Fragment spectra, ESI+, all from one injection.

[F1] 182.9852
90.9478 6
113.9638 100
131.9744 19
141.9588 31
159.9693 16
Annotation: Reads as inorganic or metal-containing ion. (p = 0.80). Retention time: 0.8 min.

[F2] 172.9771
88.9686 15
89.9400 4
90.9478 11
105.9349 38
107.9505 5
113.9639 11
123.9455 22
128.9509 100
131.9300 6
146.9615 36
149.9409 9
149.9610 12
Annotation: Reads as inorganic or metal-containing ion. (p = 0.80). Retention time: 0.8 min.

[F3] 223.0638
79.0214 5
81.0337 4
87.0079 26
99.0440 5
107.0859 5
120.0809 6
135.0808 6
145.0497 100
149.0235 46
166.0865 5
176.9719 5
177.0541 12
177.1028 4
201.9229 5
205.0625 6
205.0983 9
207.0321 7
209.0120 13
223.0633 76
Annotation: Low-mass fragments fit 145.0497 C6H9O4+, 135.0808 C9H11O+, 120.0809 C8H10N+, 99.0440 C5H7O2+, 87.0079 C3H3O3+. No formula scored well. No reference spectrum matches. Retention time: 0.9 min.

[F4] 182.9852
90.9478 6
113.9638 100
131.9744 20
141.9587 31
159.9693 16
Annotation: Reads as inorganic or metal-containing ion. (p = 0.80). Retention time: 0.9 min.

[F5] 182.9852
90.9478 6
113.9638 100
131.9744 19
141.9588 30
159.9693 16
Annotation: Reads as inorganic or metal-containing ion. (p = 0.80). Retention time: 1.0 min.

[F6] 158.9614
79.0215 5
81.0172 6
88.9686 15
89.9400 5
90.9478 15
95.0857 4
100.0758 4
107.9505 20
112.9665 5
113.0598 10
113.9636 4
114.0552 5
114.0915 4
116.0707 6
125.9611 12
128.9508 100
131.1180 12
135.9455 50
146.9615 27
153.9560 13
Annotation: Reads as inorganic or metal-containing ion. (p = 0.80). Retention time: 1.1 min.

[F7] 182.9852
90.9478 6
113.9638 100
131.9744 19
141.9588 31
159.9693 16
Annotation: Reads as inorganic or metal-containing ion. (p = 0.80). Retention time: 1.1 min.

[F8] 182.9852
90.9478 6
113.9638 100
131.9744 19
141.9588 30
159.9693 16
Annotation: Reads as inorganic or metal-containing ion. (p = 0.80). Retention time: 1.2 min.

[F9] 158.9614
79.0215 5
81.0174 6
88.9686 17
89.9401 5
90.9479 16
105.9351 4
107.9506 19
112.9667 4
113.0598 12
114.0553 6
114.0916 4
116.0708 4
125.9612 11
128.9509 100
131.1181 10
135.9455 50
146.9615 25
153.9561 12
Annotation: Reads as inorganic or metal-containing ion. (p = 0.80). Retention time: 1.2 min.

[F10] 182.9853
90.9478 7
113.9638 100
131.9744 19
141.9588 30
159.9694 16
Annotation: Reads as inorganic or metal-containing ion. (p = 0.80). Retention time: 1.2 min.

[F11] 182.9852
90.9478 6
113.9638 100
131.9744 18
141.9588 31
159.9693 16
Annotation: Reads as inorganic or metal-containing ion. (p = 0.80). Retention time: 1.3 min.

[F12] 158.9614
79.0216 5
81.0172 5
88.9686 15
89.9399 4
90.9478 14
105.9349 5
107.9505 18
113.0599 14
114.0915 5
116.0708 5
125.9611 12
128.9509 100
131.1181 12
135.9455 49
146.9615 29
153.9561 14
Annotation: Reads as inorganic or metal-containing ion. (p = 0.80). Retention time: 1.3 min.

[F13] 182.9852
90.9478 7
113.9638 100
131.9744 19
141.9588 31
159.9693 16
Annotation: Reads as inorganic or metal-containing ion. (p = 0.80). Retention time: 1.4 min.

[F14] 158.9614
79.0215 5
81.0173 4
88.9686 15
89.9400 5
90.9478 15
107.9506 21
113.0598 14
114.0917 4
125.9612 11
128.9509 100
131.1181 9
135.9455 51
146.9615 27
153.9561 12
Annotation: Reads as inorganic or metal-containing ion. (p = 0.80). Retention time: 1.4 min.

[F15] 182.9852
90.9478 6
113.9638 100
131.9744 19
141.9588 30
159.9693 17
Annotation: Reads as inorganic or metal-containing ion. (p = 0.80). Retention time: 1.5 min.

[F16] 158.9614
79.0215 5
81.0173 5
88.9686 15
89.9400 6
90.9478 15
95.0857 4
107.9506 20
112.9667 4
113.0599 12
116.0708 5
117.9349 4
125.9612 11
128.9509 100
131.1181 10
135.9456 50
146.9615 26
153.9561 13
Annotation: Reads as inorganic or metal-containing ion. (p = 0.80). Retention time: 1.5 min.

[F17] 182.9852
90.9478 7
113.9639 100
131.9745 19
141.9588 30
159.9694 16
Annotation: Reads as inorganic or metal-containing ion. (p = 0.80). Retention time: 1.6 min.

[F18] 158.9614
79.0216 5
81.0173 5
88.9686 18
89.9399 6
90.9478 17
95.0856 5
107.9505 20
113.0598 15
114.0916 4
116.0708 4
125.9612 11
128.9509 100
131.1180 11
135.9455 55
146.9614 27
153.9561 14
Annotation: Reads as inorganic or metal-containing ion. (p = 0.80). Retention time: 1.6 min.

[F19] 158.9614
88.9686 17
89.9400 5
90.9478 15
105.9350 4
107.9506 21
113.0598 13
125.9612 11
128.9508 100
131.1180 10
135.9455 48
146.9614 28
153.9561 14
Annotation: Reads as inorganic or metal-containing ion. (p = 0.80). Retention time: 1.7 min.

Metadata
Source given for the study: environmental samples
MS platform: Q Exactive
Setting: pier surface seawater
Extract: solid phase extraction (PPL)
Material: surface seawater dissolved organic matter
Dataset: DOM Inter-Lab LC-MS/MS study - SIO DOM sample
